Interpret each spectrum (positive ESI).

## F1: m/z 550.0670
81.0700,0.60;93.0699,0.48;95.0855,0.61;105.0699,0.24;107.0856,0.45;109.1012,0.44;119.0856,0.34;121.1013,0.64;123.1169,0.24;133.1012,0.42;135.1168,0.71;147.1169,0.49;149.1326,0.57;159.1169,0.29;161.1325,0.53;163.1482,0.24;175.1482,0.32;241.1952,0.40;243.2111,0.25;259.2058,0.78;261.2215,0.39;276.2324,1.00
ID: By mass alone: 163.1482 C12H19+, 161.1325 C12H17+, 159.1169 C12H15+, 149.1326 C11H17+, 147.1169 C11H15+, 135.1168 C10H15+, 133.1012 C10H13+, 123.1169 C9H15+, 121.1013 C9H13+, 119.0856 C9H11+, 109.1012 C8H13+, 107.0856 C8H11+, 105.0699 C8H9+, 95.0855 C7H11+, 93.0699 C7H9+, 81.0700 C6H9+. Formula: undetermined. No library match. Observed at 9.6 min.

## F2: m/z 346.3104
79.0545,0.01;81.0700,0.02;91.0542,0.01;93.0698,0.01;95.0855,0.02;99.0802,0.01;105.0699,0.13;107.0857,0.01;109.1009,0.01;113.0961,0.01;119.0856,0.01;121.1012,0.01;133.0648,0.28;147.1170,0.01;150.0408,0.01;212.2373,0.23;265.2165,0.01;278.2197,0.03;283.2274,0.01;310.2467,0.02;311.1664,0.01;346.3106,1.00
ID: Likely formula C23H40NO ([M]+, ion C23H40NO+). Observed at 9.9 min.
Ranked candidates for C23H40NO [M]+: CCCCCCCCCCCC[N+](C)(C)Cc1ccc(C(C)=O)cc1 (in silico) 0.18 | other 0.82
Peaks: 81.0700 = C6H9+ | 93.0698 = C7H9+ | 95.0855 = C7H11+ | 105.0699 = C8H9+ | 113.0961 = C7H13O+ | 121.1012 = C9H13+ | 133.0648 = C9H9O+ | 212.2373 = C14H30N+ | 346.3106 = C23H40NO+ precursor

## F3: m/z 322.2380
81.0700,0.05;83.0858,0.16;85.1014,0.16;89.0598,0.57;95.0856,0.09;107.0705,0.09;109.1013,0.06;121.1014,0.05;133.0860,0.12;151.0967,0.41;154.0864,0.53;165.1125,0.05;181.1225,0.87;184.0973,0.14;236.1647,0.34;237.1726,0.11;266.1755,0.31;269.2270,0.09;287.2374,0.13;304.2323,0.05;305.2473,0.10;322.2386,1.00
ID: Likely formula C19H31NO3 ([M+H]+, ion C19H32NO3+). Observed at 10.8 min.
Peaks: 81.0700 = C6H9+ | 83.0858 = C6H11+ | 85.1014 = C6H13+ | 95.0856 = C7H11+ | 107.0705 = C4H11O3+ | 109.1013 = C8H13+ | 121.1014 = C9H13+ | 154.0864 = C8H12NO2+ | 181.1225 = C11H17O2+ | 184.0973 = C9H14NO3+ | 236.1647 = C14H22NO2+ (loss of C5H10O) | 237.1726 = C14H23NO2+• | 266.1755 = C15H24NO3+ (loss of C4H8) | 322.2386 = C19H32NO3+ precursor

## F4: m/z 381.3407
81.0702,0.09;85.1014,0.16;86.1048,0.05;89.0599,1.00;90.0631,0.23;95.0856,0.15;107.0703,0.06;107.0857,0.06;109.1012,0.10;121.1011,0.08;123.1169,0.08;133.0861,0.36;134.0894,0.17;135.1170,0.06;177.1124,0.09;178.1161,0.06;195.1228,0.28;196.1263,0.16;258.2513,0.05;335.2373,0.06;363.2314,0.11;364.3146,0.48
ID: Mass differences fit NH3 to 364.3146. By mass alone: 135.1170 C10H15+, 133.0861 C6H13O3+, 123.1169 C9H15+, 121.1011 C9H13+, 109.1012 C8H13+, 107.0857 C8H11+, 107.0703 C4H11O3+, 95.0856 C7H11+, 89.0599 C4H9O2+, 85.1014 C6H13+, 81.0702 C6H9+. Commonly read as 133.0861 (polyethylene glycol unit), 89.0599 (polyethylene glycol unit), though other structures fit. Formula: undetermined. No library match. Observed at 11.0 min.

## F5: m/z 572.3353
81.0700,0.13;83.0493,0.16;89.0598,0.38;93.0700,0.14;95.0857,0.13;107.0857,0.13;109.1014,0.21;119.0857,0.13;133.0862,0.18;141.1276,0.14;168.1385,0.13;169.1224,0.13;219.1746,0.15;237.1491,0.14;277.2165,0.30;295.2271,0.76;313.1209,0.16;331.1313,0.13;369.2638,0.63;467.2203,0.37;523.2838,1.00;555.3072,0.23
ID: By mass alone: 169.1224 C10H17O2+, 168.1385 C10H18NO+, 141.1276 C9H17O+, 133.0862 C6H13O3+, 119.0857 C9H11+, 109.1014 C8H13+, 107.0857 C8H11+, 95.0857 C7H11+, 93.0700 C7H9+, 89.0598 C4H9O2+, 83.0493 C5H7O+, 81.0700 C6H9+. Commonly read as 133.0862 (polyethylene glycol unit), 89.0598 (polyethylene glycol unit), though other structures fit. Formula candidates: C29H51NO8P+ 0.33. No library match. Observed at 11.0 min.

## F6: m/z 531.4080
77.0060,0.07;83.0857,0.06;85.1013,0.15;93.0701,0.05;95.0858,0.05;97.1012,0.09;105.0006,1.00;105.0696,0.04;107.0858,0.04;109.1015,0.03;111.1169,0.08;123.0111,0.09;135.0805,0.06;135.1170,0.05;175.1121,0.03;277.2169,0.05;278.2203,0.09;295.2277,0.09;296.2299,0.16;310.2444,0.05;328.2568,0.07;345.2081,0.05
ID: [M+H]+ of C30H58O5S; probably CCCCCCCCCCCCOC(=O)CCSCCC(=O)OCCCCCCC(O)CCCCC or a near isomer. Class: Carboxylic acids and derivatives. Observed at 11.3 min.
Ranked candidates for C30H58O5S [M+H]+: Didodecyl 3,3'-sulphinylbispropionate, CCCCCCCCCCCCOC(=O)CC[S+]([O-])CCC(=O)OCCCCCCCCCCCC 0.24 | CCCCCCCCCCCCOC(=O)CCSCCC(=O)OCCCCCCCCCCCCO (in silico) 0.09 | CCCCCCCCCCCCOC(=O)CCSCCC(=O)OCCCCCCC(O)CCCCC 0.06 | CCCCCCCCCCCCOC(=O)CCSCC(O)C(=O)OCCCCCCCCCCCC 0.05 | CCCCCCCCCCCCOC(=O)CCSCCC(OCCCCCCCCCCCC)=[O+][O-] 0.04 | other 0.52
Peaks: 77.0060 = C2H5OS+ | 83.0857 = C6H11+ | 85.1013 = C6H13+ | 93.0701 = C7H9+ | 95.0858 = C7H11+ | 97.1012 = C7H13+ | 105.0006 = C3H5O2S+ | 111.1169 = C8H15+ | 123.0111 = C3H7O3S+ | 135.0805 = C9H11O+ | 135.1170 = C10H15+ | 277.2169 = C18H29O2+ | 295.2277 = C18H31O3+

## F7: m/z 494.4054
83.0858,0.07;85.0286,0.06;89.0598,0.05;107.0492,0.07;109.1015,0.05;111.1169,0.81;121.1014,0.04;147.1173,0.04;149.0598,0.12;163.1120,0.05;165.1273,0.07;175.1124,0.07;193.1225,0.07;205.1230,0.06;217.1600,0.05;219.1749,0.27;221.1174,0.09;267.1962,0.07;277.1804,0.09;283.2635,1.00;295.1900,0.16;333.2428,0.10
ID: The ion is C26H56NO7+. Class: Fatty Acyls. Observed at 11.5 min.
Peaks: 83.0858 = C6H11+ | 85.0286 = C4H5O2+ | 107.0492 = C7H7O+ | 109.1015 = C8H13+ | 111.1169 = C8H15+ | 121.1014 = C9H13+ | 147.1173 = C11H15+ | 149.0598 = C9H9O2+ | 163.1120 = C11H15O+ | 165.1273 = C11H17O+ | 175.1124 = C12H15O+ | 193.1225 = C12H17O2+ | 205.1230 = C13H17O2+ | 219.1749 = C15H23O+ | 221.1174 = C13H17O3+ | 267.1962 = C16H27O3+

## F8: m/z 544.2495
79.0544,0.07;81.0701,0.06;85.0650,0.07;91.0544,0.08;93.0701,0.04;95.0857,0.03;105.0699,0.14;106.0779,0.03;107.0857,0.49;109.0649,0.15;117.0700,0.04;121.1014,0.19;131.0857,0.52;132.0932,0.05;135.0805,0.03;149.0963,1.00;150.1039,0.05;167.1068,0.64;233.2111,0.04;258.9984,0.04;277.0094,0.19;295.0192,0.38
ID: By mass alone: 167.1068 C10H15O2+, 149.0963 C10H13O+, 131.0857 C10H11+, 121.1014 C9H13+, 109.0649 C7H9O+, 107.0857 C8H11+, 105.0699 C8H9+, 91.0544 C7H7+, 85.0650 C5H9O+, 81.0701 C6H9+, 79.0544 C6H7+. Formula candidates: C24H38N3O11+ 0.10. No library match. Observed at 11.5 min.

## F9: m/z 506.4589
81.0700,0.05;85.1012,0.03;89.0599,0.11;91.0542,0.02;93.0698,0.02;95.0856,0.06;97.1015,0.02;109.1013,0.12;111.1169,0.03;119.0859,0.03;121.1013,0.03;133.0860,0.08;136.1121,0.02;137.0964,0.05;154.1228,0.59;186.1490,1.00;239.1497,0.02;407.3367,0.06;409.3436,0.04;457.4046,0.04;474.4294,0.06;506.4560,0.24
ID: Tentative composition C32H60NO3+. This scan alone may not settle the call. Observed at 11.6 min.
Ranked candidates for C32H59NO3 [M+H]+: CCCCCCCCC=CCCCCCCCCCCCC(=O)NCC1(CC(=O)OC)CCCCC1 (in silico) 0.13 | other 0.87
Peaks: 81.0700 = C6H9+ | 95.0856 = C7H11+ | 109.1013 = C8H13+ | 137.0964 = C9H13O+ | 154.1228 = C9H16NO+ | 186.1490 = C10H20NO2+ | 457.4046 = C31H53O2+ (loss of CH7NO) | 506.4560 = C32H60NO3+ precursor

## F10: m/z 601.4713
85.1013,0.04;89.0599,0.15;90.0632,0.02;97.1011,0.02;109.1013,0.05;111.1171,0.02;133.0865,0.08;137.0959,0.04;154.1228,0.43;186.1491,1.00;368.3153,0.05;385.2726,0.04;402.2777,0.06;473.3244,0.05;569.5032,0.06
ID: Tentative composition C30H66NO10+. The selected precursor is its M+1 isotope peak. Observed at 11.8 min.

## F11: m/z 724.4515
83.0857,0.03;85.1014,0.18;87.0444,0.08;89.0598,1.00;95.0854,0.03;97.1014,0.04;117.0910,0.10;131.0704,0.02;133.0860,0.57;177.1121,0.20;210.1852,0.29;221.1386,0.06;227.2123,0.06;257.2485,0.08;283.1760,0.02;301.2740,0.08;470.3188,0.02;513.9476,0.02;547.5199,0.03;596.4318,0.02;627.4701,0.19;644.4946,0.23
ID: Tentative composition C32H70NO14S+. Class: Organic sulfuric acids and derivatives. Observed at 11.8 min.
Peaks: 85.1014 = C6H13+ | 87.0444 = C4H7O2+ | 89.0598 = C4H9O2+ | 97.1014 = C7H13+ | 117.0910 = C6H13O2+ | 133.0860 = C6H13O3+ | 177.1121 = C8H17O4+ | 210.1852 = C13H24NO+ | 221.1386 = C10H21O5+ | 257.2485 = C16H33O2+ | 301.2740 = C18H37O3+ | 627.4701 = C32H67O11+ (loss of H3NO3S)

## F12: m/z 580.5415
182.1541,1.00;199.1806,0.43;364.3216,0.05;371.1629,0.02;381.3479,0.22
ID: Formula candidates: C35H70N3O3+ 0.16. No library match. Observed at 11.9 min.

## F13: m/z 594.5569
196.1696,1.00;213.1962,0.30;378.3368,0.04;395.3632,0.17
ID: Formula candidates: C36H72N3O3+ 0.85. The first would be C36H71N3O3 as [M+H]+. If C36H72N3O3+: fragment formulas: 395.3632 C24H47N2O2+, 378.3368 C24H44NO2+, 213.1962 C12H25N2O+, 196.1696 C12H22NO+. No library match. Observed at 12.1 min.

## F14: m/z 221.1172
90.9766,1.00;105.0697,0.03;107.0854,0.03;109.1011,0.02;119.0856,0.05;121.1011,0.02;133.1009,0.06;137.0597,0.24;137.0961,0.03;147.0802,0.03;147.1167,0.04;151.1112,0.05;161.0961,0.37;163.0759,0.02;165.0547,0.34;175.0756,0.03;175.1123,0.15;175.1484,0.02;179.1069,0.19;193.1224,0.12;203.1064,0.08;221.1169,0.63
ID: The ion is C13H17O3+. Observed at 14.3 min.
Peaks: 119.0856 = C9H11+ | 133.1009 = C10H13+ (loss of C3H4O3) | 137.0597 = C8H9O2+ (loss of C5H8O) | 151.1112 = C10H15O+ (loss of C3H2O2) | 161.0961 = C11H13O+ (loss of C2H4O2) | 165.0547 = C9H9O3+ (loss of C4H8) | 175.1123 = C12H15O+ (loss of CH2O2) | 179.1069 = C11H15O2+ (loss of C2H2O) | 193.1224 = C12H17O2+ (loss of CO) | 203.1064 = C13H15O2+ (loss of H2O) | 221.1169 = C13H17O3+ precursor

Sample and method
Source given for the study: environmental samples
Mass spectrometer: Q Exactive
Preparation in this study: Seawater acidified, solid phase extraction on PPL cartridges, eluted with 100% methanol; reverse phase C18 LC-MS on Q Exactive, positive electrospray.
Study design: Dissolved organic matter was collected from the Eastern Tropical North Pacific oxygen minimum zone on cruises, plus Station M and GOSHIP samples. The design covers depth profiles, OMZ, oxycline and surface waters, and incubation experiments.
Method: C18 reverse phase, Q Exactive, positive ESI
Extract: solid phase extraction (PPL), methanol
Material: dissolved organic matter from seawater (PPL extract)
Dataset: Lab ETNP 2017 and 2018
